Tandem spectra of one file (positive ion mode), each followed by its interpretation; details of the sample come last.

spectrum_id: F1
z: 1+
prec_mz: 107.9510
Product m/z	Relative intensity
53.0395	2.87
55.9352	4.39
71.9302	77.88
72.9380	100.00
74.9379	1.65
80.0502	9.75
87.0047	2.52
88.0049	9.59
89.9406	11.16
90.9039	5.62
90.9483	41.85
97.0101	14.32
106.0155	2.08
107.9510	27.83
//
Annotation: Likely inorganic or metal-containing ion. Confidence 0.80. RT 13 s. Energy setting: 60.

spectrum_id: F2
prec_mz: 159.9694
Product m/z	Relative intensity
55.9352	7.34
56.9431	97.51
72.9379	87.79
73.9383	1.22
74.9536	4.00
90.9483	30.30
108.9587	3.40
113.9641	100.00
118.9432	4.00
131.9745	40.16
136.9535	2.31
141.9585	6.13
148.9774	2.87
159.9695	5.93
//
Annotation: Likely inorganic or metal-containing ion. Confidence 0.80. RT 13 s. Energy setting: 60.

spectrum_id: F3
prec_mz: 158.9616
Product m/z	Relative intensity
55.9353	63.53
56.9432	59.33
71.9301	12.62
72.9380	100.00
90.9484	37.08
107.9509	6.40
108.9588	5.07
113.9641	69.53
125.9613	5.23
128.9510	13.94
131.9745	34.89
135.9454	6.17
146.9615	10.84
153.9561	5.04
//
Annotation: Likely inorganic or metal-containing ion. Confidence 0.80. RT 14 s. Energy setting: 60.

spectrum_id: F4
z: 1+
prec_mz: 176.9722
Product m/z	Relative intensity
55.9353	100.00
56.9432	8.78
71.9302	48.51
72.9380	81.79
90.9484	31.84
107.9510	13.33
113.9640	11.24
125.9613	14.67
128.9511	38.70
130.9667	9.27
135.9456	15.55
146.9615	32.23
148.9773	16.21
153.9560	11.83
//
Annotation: Likely inorganic or metal-containing ion. Confidence 0.80. The spectrum may be mixed. RT 16 s. Energy setting: 60.

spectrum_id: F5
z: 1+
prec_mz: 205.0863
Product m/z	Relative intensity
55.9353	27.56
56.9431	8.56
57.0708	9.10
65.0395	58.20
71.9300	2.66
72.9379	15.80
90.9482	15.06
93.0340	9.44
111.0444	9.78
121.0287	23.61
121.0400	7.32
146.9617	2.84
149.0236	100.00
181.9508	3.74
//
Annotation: Tentatively Monobutyl phthalate, CCCCOC(=O)c1ccccc1C(=O)O (C12H14O4, [M+H-H2O]+). Class: Benzene and substituted derivatives. Confidence 0.60. RT 16 s. Energy setting: 60.
Peak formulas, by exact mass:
- 149.0236: C8H5O3+ loss of C4H8
- 121.0287: C7H5O2+ loss of C5H8O
- 111.0444: C6H7O2+ loss of C6H6O
- 93.0340: C6H5O+
- 65.0395: C5H5+
- 57.0708: C4H9+
Possible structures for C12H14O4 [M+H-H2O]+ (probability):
- Monobutyl phthalate, CCCCOC(=O)c1ccccc1C(=O)O (0.60)
- none of these (0.40)

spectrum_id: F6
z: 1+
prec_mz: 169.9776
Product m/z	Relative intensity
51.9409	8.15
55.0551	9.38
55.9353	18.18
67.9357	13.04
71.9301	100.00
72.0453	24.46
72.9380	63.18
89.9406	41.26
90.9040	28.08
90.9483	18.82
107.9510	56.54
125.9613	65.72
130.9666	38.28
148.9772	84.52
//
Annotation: Likely inorganic or metal-containing ion. Confidence 0.80. RT 18 s. Energy setting: 60.

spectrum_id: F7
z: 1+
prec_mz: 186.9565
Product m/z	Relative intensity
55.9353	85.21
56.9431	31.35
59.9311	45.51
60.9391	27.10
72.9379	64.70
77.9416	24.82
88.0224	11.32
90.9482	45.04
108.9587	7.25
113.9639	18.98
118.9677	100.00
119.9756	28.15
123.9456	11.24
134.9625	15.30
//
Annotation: Likely inorganic or metal-containing ion. Confidence 0.80. The spectrum may be mixed. RT 18 s. Energy setting: 60.

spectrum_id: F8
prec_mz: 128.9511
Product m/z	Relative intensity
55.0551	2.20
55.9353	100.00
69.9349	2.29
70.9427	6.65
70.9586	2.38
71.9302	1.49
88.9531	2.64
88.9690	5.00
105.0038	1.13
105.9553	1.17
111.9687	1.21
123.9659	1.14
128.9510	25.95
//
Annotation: Likely inorganic or metal-containing ion. Confidence 0.80. RT 20 s. Energy setting: 60.

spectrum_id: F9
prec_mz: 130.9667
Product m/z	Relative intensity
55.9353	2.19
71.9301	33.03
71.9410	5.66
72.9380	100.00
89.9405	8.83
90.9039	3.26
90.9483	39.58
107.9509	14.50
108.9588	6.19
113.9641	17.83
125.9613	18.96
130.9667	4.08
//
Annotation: Likely inorganic or metal-containing ion. Confidence 0.80. RT 20 s. Energy setting: 60.

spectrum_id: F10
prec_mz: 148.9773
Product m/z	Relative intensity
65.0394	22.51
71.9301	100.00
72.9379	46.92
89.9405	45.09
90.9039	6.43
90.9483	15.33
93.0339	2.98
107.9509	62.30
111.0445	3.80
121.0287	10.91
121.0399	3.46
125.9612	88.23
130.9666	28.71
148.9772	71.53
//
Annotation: Likely inorganic or metal-containing ion. Confidence 0.80. The spectrum may be mixed. RT 20 s. Energy setting: 60.

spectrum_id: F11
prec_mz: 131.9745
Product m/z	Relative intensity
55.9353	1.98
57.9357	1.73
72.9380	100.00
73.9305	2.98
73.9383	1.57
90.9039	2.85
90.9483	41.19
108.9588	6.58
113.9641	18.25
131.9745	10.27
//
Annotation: Likely inorganic or metal-containing ion. Confidence 0.80. RT 22 s. Energy setting: 60.

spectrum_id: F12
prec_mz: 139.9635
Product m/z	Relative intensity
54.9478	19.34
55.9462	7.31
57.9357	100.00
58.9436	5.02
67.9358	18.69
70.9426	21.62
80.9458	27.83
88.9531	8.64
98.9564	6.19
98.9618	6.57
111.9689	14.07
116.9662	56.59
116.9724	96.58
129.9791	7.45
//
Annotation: Likely inorganic or metal-containing ion. Confidence 0.80. RT 24 s. Energy setting: 60.

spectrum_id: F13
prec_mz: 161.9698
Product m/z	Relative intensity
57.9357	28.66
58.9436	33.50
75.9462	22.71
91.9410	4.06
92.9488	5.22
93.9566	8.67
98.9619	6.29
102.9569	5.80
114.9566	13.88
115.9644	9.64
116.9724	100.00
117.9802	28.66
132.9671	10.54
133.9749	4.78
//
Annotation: Likely inorganic or metal-containing ion. Confidence 0.80. RT 24 s. Energy setting: 60.

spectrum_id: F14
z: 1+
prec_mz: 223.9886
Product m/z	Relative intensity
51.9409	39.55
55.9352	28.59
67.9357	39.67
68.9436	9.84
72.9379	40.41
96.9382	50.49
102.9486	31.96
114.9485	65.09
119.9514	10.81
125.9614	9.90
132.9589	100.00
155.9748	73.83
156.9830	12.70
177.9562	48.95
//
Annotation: Likely inorganic or metal-containing ion. Confidence 0.80. RT 33 s. Energy setting: 60.

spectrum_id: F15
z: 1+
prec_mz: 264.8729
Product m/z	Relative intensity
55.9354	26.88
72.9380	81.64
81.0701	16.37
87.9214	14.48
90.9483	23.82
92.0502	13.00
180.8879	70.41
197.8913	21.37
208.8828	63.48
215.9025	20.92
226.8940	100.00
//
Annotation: Likely inorganic or metal-containing ion. Confidence 0.80. RT 33 s. Energy setting: 60.

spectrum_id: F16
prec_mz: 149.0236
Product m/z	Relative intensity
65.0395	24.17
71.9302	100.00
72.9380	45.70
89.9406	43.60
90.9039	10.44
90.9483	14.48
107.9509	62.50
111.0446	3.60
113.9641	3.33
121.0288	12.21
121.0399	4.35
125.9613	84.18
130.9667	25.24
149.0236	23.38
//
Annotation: Ion formula C8H5O3+; adduct and structure open. May be an in-source fragment. Much of the strong signal is not assigned to this ion. The spectrum may be mixed. RT 35 s. Energy setting: 60.

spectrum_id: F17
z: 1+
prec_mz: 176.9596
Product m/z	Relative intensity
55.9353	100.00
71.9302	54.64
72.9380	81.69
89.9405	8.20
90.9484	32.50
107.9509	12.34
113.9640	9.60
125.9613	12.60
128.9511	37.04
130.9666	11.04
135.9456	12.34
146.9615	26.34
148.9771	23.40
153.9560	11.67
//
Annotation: Likely inorganic or metal-containing ion. Confidence 0.80. The spectrum may be mixed. RT 37 s. Energy setting: 60.

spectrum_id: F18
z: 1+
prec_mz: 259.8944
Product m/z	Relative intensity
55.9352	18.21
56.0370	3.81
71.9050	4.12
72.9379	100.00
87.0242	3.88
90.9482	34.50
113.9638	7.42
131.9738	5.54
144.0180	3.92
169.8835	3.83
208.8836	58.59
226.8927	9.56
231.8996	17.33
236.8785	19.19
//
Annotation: Likely inorganic or metal-containing ion. Confidence 0.80. RT 39 s. Energy setting: 60.

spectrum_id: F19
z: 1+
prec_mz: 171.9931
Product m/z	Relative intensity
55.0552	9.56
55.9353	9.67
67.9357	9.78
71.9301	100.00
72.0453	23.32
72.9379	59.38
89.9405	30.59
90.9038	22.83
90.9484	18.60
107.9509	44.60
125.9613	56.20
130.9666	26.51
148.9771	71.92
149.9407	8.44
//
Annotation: Likely inorganic or metal-containing ion. Confidence 0.80. RT 41 s. Energy setting: 60.

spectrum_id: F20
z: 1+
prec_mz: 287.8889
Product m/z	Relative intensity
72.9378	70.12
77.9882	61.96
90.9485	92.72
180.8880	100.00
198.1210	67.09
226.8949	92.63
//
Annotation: Likely inorganic or metal-containing ion. Confidence 0.80. RT 44 s. Energy setting: 60.

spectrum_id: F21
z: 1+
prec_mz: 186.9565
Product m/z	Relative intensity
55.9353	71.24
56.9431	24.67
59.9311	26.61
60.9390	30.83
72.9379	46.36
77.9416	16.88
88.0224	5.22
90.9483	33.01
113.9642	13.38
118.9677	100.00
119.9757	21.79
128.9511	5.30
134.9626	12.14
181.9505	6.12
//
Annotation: Likely inorganic or metal-containing ion. Confidence 0.80. The spectrum may be mixed. RT 44 s. Energy setting: 60.

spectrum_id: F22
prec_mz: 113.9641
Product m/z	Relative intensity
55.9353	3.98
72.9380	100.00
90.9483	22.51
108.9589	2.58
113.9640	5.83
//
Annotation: Likely inorganic or metal-containing ion. Confidence 0.80. RT 46 s. Energy setting: 60.

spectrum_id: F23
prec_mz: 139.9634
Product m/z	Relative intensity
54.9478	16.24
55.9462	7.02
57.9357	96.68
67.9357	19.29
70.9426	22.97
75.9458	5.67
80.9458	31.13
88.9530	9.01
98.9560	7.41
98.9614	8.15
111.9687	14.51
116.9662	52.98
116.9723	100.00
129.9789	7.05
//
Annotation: Likely inorganic or metal-containing ion. Confidence 0.80. RT 46 s. Energy setting: 60.

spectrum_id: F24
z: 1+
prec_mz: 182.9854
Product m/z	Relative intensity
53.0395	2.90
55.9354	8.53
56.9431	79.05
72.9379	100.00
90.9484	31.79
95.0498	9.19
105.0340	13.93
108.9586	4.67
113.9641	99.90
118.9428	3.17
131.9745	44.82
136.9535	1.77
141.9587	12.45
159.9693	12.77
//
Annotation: Likely inorganic or metal-containing ion. Confidence 0.80. RT 48 s. Energy setting: 60.

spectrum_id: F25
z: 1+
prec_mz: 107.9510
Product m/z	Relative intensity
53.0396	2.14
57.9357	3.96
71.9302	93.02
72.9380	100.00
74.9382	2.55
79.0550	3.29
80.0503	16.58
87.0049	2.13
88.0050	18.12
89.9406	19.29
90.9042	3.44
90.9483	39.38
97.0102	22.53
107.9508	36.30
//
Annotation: Likely inorganic or metal-containing ion. Confidence 0.80. RT 48 s. Energy setting: 60.

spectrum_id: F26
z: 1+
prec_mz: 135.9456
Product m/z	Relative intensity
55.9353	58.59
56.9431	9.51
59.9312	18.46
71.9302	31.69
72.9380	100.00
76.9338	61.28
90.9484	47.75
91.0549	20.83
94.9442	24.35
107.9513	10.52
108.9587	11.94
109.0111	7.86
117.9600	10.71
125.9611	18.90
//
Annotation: Likely inorganic or metal-containing ion. Confidence 0.80. RT 50 s. Energy setting: 60.

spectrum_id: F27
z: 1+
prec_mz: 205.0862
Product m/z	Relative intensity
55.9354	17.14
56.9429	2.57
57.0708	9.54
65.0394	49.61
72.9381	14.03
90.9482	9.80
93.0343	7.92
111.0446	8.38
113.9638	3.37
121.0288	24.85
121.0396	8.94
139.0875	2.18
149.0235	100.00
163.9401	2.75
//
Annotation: Tentatively Monobutyl phthalate, CCCCOC(=O)c1ccccc1C(=O)O (C12H14O4, [M+H-H2O]+). Class: Benzene and substituted derivatives. Confidence 0.60. RT 50 s. Energy setting: 60.
Peak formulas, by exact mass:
- 149.0235: C8H5O3+ loss of C4H8
- 121.0288: C7H5O2+ loss of C5H8O
- 111.0446: C6H7O2+ loss of C6H6O
- 93.0343: C6H5O+
- 65.0394: C5H5+
- 57.0708: C4H9+
Possible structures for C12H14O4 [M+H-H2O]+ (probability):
- Monobutyl phthalate, CCCCOC(=O)c1ccccc1C(=O)O (0.60)
- none of these (0.40)

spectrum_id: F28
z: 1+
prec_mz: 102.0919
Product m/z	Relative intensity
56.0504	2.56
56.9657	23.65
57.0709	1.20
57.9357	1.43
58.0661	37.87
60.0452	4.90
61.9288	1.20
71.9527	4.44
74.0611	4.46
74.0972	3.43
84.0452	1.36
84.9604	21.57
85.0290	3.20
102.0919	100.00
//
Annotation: Ion formula C5H12NO+; adduct and structure open. RT 50 s. Energy setting: 60.

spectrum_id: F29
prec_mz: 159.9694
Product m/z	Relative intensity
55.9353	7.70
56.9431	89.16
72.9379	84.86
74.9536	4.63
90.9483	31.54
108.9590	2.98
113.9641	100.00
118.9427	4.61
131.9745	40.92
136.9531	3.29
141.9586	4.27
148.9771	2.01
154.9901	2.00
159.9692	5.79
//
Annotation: Likely inorganic or metal-containing ion. Confidence 0.80. RT 52 s. Energy setting: 60.

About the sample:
Species: Rattus norvegicus
Acquired on: Thermo Q Exactive Orbitrap
Health: CCl4-induced liver fibrosis
Time: 2 weeks
Treatment: normal saline (CCl4 model control)
Material: feces
Sample: sample source: normal saline
Study: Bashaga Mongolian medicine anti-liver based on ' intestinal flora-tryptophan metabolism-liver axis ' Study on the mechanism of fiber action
